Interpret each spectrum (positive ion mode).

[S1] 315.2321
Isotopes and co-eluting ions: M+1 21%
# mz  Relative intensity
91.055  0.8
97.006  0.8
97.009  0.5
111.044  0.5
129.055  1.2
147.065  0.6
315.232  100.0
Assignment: Ion formula C21H31O2+; adduct and structure open. This scan alone may not settle the call. Retention 3.5 min. Collision energy 27.5.

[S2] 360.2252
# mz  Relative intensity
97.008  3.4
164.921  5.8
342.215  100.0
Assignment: Ion formula C22H31O4+; adduct and structure open. The selected precursor is its M+1 isotope peak. Retention 3.6 min. Collision energy 27.5.

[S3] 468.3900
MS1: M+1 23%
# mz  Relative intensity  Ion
50.982  6.1
57.071  9.4  C4H9+
67.017  5.6  C4H3O+
71.086  6.3  C5H11+
80.949  20.8
89.060  93.1
90.977  12.1
97.008  22.1
128.954  35.0
133.086  100.0
134.868  6.1
149.117  17.7  C7H17O3+
177.113  18.5
203.240  6.9
216.923  6.9
265.117  6.8
283.175  32.6  C12H27O7+
Assignment: Likely formula C24H50O7 ([M+NH4]+, ion C24H54NO7+). Class: Organooxygen compounds. (p = 0.79). Retention 3.6 min. Collision energy 27.5.
Structure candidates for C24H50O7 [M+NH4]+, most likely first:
Hexaethylene glycol monododecyl ether, CCCCCCCCCCCCOCCOCCOCCOCCOCCOCCO (0.19)
other (0.81)

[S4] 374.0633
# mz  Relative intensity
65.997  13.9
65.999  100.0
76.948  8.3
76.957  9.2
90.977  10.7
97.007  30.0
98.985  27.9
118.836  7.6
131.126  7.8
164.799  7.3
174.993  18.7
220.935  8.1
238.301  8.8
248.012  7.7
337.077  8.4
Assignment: Likely inorganic or metal-containing ion. This scan alone may not settle the call. (p = 0.78) The spectrum may be mixed. Retention 3.6 min. Collision energy 27.5.

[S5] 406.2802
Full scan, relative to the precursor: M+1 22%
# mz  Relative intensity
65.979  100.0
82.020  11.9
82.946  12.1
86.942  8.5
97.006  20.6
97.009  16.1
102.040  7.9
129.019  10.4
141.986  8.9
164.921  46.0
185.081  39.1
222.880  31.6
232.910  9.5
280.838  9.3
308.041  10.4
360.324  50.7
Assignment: Tentative composition C20H40NO7+. The call may need more than this one scan. Much of the strong signal is not assigned to this ion. Retention 3.7 min. Collision energy 27.5.

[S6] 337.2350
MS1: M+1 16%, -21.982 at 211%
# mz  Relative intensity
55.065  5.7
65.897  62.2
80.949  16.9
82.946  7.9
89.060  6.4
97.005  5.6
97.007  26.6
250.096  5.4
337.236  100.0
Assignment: Ion formula C18H34NaO4+; adduct and structure open. This ion alone may not settle the call. Much of the strong signal is not assigned to this ion. Retention 3.7 min. Collision energy 27.5.

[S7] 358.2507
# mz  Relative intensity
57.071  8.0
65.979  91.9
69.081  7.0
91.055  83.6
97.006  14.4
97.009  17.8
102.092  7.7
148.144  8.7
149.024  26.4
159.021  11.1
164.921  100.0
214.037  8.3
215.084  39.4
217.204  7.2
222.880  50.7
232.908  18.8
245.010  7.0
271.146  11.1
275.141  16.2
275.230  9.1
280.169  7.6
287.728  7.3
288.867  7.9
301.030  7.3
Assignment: Small ions: 102.092 C5H12NO+, 91.055 C7H7+. The spectrum may be mixed. Retention 3.5 min. Collision energy 27.5.

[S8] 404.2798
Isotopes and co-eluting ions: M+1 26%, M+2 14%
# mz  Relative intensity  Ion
66.046  9.1
97.006  3.6
164.921  4.3
341.212  100.0  C22H29O3+ loss of C2H9NO
359.222  9.3  C22H31O4+ loss of C2H7N
401.270  14.3
Assignment: Tentative composition C24H38NO4+. (p = 0.83). Retention 3.5 min. Collision energy 27.5.

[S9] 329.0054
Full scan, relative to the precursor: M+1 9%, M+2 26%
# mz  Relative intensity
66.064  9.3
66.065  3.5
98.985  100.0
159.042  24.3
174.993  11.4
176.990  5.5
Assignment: Tentative composition C9H19Cl3O4P+. The selected precursor is its M+2 isotope peak. Retention 3.6 min. Collision energy 27.5.

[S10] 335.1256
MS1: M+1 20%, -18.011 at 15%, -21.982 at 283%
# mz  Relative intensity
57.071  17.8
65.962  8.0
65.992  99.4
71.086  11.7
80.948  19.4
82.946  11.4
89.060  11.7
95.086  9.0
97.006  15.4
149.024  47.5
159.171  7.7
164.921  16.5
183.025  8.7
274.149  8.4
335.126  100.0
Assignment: Ion formula C19H20NaO4+; adduct and structure open. This ion alone may not settle the call. Retention 3.6 min. Collision energy 27.5.

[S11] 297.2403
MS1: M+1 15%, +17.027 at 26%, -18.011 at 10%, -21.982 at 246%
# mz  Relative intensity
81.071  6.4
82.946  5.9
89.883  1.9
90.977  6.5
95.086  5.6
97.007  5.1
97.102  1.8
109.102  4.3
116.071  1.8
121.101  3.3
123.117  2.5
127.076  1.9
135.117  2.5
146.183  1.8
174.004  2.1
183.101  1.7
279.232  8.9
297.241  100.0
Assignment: Ion formula C16H34NaO3+; adduct and structure open. This ion alone may not settle the call. Retention 3.5 min. Collision energy 27.5.

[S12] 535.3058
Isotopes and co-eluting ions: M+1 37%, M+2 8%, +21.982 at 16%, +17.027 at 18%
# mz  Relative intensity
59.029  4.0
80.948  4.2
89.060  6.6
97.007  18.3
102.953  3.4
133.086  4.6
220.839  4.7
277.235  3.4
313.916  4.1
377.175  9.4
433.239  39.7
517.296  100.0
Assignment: Losses from the precursor: H2O to 517.296. Small ions: 89.060 C4H9O2+. Candidate ion formulas, none certain: C25H47N2O8S+ (70% of fragment height). Retention 3.7 min. Collision energy 27.5.

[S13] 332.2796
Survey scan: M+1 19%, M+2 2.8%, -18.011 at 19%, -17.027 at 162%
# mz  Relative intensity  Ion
63.929  3.1
78.926  3.1
80.949  18.2
97.007  11.3
98.985  8.0
101.060  4.5  C5H9O2+
101.857  3.1
103.098  3.3
108.882  3.4
121.102  11.9  C9H13+
128.954  7.9
139.112  28.0  C9H15O+
149.096  5.6  C10H13O+
157.123  4.5  C9H17O2+
167.107  5.1  C10H15O2+
181.019  3.1
182.036  4.2
185.118  13.0
203.128  100.0  C10H19O4+
245.176  3.8
259.190  32.7  C14H27O4+ loss of C4H11N
259.898  3.2
263.185  4.0
Assignment: Tentatively Dibutyl sebacate, CCCCOC(=O)CCCCCCCCC(=O)OCCCC (C18H34O4, [M+NH4]+). Class: Fatty Acyls. (p = 0.62). Retention 3.7 min. Collision energy 27.5.
Structure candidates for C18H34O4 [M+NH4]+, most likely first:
Dibutyl sebacate, CCCCOC(=O)CCCCCCCCC(=O)OCCCC (0.62)
10-octoxy-10-oxodecanoic acid, CCCCCCCCOC(=O)CCCCCCCCC(=O)O (0.04)
1-O-butyl 10-O-(2-methylpropyl) decanedioate, CCCCOC(=O)CCCCCCCCC(=O)OCC(C)C (0.04)
bis(2-methylpropyl) decanedioate, CC(C)COC(=O)CCCCCCCCC(=O)OCC(C)C (0.03)
ditert-butyl decanedioate, CC(C)(C)OC(=O)CCCCCCCCC(=O)OC(C)(C)C (0.03)
other (0.24)

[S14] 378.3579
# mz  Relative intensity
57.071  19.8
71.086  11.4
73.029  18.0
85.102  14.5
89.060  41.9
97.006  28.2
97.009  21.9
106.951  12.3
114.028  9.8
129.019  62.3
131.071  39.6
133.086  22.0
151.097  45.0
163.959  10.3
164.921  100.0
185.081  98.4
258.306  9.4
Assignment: Tentative composition C21H48NO4+. The spectrum may be mixed. Retention 3.5 min. Collision energy 27.5.

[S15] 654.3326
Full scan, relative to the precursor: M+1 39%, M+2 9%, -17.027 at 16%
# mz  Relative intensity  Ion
57.071  3.2
66.039  10.9
97.007  3.7
337.024  4.6  C11H15O8P2+
393.087  6.9  C15H23O8P2+
469.119  4.4  C21H27O8P2+
525.181  36.5  C25H35O8P2+
581.244  100.0  C29H43O8P2+ loss of C4H11N
637.306  33.0  C33H51O8P2+ loss of NH3
Assignment: Tentative composition C33H54NO8P2+. (p = 0.58). Retention 3.6 min. Collision energy 27.5.
Structure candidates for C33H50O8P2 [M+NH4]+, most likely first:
CC(C)(C)c1ccc(OP2(=O)OCC3(CO2)COP(=O)(Oc2ccc(C(C)(C)C)cc2C(C)(C)C)OC3)c(C(C)(C)C)c1 (0.33)
other (0.67)

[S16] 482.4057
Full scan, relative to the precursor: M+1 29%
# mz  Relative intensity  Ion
57.071  14.6  C4H9+
71.086  15.3  C5H11+
85.102  7.4  C6H13+
87.045  3.2
89.060  100.0
97.007  8.4
107.071  6.4  C4H11O3+
133.086  74.8
149.117  14.3  C7H17O3+
177.113  30.1
184.074  3.4
195.123  5.7  C8H19O5+
220.935  3.8
239.149  5.1  C10H23O6+
283.176  24.1  C12H27O7+
Assignment: Likely formula C25H52O7 ([M+NH4]+, ion C25H56NO7+). Class: Organooxygen compounds. (p = 0.88). Retention 3.7 min. Collision energy 27.5.
Structure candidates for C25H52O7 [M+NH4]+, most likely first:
CCCCCCCCCCCCCOCCOCCOCCOCCOCCOCCO (0.27)
CCCCCCCCCCCC(C)OCCOCCOCCOCCOCCOCCO (in silico) (0.08)
other (0.65)

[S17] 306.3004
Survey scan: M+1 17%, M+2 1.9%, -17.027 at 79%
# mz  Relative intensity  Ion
57.071  44.6  C4H9+
61.887  3.1
64.031  3.8
69.071  3.5
71.086  50.7  C5H11+
73.066  4.0
85.102  31.3  C6H13+
88.076  4.9
89.060  42.7
90.977  10.7
91.055  12.0
97.005  7.1
97.009  13.1
99.117  8.2  C7H15+
107.071  76.2  C4H11O3+
113.060  4.1
113.133  5.4  C8H17+
164.921  100.0
167.128  14.2
167.839  3.1
171.925  3.6
180.895  7.5
219.175  41.5
Assignment: Likely formula C17H36O3 ([M+NH4]+, ion C17H40NO3+). (p = 0.82). Retention 3.6 min. Collision energy 27.5.
Structure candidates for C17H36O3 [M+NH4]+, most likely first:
2-(2-tridecoxyethoxy)ethanol, CCCCCCCCCCCCCOCCOCCO (0.22)
2-[2-(11-methyldodecoxy)ethoxy]ethanol, CC(C)CCCCCCCCCCOCCOCCO (0.04)
other (0.74)

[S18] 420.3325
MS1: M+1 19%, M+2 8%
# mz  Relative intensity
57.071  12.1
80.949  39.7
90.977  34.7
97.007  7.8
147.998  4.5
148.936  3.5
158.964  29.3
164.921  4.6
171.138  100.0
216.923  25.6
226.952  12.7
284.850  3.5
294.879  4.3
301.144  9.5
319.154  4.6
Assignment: Tentatively Triethylene glycol bis(2-ethylhexanoate), CCCCC(CC)C(=O)OCCOCCOCCOC(=O)C(CC)CCCC (C22H42O6, [M+NH4]+). Much of the strong signal is not assigned to this ion. Retention 3.5 min. Collision energy 27.5.

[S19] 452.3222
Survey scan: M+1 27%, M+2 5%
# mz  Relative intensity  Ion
57.071  10.4  C4H9+ (*CCCC)
71.086  5.9  C5H11+
73.066  3.9
89.060  100.0  C4H9O2+
97.006  12.4
97.009  5.4
101.096  7.8  C6H13O+ (*CCOCCCC)
107.071  15.2  C4H11O3+
111.044  7.1  C6H7O2+
133.086  58.8  C6H13O3+
145.123  51.4  C8H17O2+ (*CCOCCOCCCC)
149.024  12.6  C8H5O3+
149.118  12.2  C7H17O3+
151.097  8.8  C6H15O4+
155.071  53.5  C8H11O3+
157.086  15.6  C8H13O3+
163.133  71.7  C8H19O3+ (*OCCOCCOCCCC)
167.034  7.0  C8H7O4+
173.081  9.1  C8H13O4+
177.112  11.4  C8H17O4+
180.895  6.3
217.107  28.7  C10H17O5+
239.149  26.4  C10H23O6+
255.160  15.6
261.133  10.1
273.170  5.5
317.197  19.6
437.320  3.6
Assignment: Likely Bis[2-(2-butoxyethoxy)ethyl] hexandioate, CCCCOCCOCCOC(=O)CCCCC(=O)OCCOCCOCCCC (C22H42O8, [M+NH4]+). (p = 0.71). Retention 3.7 min. Collision energy 27.5.
Structure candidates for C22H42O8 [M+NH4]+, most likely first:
Bis[2-(2-butoxyethoxy)ethyl] hexandioate, CCCCOCCOCCOC(=O)CCCCC(=O)OCCOCCOCCCC (0.71)
other (0.29)

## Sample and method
Sample origin: Homo sapiens
Mass spectrometer: Thermo Q Exactive Orbitrap
Sample metadata: material: Adipocyte spheroids; strain: TERT-hWA; method: ACN phase; reversed phase C18; positive mode; time: day 12; treatment: adipogenic differentiation cocktail; extract: ACN phase
Study: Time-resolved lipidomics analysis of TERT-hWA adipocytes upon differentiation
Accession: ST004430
